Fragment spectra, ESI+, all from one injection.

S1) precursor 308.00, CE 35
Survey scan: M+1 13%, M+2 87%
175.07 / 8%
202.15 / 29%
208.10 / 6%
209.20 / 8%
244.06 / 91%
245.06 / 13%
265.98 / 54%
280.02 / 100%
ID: Likely inorganic or metal-containing ion. This scan alone may not settle the call. tR 1.7 min.

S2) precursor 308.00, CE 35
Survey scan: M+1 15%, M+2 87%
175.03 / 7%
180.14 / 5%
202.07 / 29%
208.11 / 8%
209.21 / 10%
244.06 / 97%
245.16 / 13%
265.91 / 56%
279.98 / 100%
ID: Likely inorganic or metal-containing ion. This scan alone may not settle the call. tR 1.7 min.

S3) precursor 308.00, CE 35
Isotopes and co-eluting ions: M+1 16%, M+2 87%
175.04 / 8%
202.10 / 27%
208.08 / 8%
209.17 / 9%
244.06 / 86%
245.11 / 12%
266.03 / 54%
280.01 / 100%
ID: Likely inorganic or metal-containing ion. This scan alone may not settle the call. tR 1.8 min.

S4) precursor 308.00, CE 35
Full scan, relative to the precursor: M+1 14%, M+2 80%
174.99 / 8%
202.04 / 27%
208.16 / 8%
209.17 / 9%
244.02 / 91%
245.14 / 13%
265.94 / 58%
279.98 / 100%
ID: Likely inorganic or metal-containing ion. This scan alone may not settle the call. tR 1.8 min.

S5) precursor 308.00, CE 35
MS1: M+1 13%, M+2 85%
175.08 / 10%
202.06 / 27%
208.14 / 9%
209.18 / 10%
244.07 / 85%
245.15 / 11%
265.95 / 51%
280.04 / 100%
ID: Likely inorganic or metal-containing ion. This scan alone may not settle the call. tR 1.9 min.

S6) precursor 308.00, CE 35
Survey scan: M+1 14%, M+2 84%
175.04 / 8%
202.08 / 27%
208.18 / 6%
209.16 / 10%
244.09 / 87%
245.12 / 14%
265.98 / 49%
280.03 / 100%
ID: Likely inorganic or metal-containing ion. This scan alone may not settle the call. tR 1.9 min.

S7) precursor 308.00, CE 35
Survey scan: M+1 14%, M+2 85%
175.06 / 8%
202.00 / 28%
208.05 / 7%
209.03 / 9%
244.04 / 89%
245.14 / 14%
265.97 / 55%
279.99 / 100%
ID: Likely inorganic or metal-containing ion. This scan alone may not settle the call. tR 1.9 min.

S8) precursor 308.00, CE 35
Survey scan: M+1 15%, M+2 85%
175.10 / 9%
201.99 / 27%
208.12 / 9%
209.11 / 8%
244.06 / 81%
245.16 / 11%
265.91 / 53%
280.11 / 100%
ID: Likely inorganic or metal-containing ion. This scan alone may not settle the call. tR 1.9 min.

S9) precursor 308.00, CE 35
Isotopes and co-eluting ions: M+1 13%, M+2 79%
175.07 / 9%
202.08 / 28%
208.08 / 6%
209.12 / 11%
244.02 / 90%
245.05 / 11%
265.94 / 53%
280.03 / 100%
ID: Likely inorganic or metal-containing ion. This scan alone may not settle the call. tR 2.0 min.

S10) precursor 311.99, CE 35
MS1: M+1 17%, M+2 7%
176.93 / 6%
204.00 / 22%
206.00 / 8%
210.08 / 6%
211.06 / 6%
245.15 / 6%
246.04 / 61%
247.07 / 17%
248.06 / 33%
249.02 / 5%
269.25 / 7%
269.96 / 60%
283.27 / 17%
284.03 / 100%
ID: Likely inorganic or metal-containing ion. This scan alone may not settle the call. tR 2.0 min.

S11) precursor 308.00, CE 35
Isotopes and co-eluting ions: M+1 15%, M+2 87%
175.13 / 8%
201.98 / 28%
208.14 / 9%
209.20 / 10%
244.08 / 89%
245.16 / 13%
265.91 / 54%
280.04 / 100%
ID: Likely inorganic or metal-containing ion. This scan alone may not settle the call. tR 2.0 min.

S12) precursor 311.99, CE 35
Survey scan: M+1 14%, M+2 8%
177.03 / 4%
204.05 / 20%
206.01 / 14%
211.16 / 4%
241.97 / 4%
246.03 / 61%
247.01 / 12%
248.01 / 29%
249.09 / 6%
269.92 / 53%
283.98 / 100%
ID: Likely inorganic or metal-containing ion. This scan alone may not settle the call. tR 2.0 min.

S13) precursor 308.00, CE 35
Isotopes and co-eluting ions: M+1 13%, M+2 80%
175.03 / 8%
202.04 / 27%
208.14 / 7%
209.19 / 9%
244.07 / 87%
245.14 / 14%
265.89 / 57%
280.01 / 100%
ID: Likely inorganic or metal-containing ion. This scan alone may not settle the call. tR 2.0 min.

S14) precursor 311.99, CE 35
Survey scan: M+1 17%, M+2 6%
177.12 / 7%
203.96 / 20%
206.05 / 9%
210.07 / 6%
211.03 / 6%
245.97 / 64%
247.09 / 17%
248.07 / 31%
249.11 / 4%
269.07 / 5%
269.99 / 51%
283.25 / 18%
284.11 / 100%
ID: Likely inorganic or metal-containing ion. This scan alone may not settle the call. tR 2.0 min.

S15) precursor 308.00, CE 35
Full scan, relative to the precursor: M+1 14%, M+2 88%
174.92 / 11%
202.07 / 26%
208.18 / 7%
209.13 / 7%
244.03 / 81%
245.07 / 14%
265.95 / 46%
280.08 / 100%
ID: Likely inorganic or metal-containing ion. This scan alone may not settle the call. tR 2.1 min.

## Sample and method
Organism listed for the study: Brassica oleracea var. capitata
Mass spectrometer: LTQ-FT (Thermo Fisher Scientific)
Sample: cultivar: Satsukiou; organism: Brassica oleracea var. capitata; tissue: leaf
Dataset: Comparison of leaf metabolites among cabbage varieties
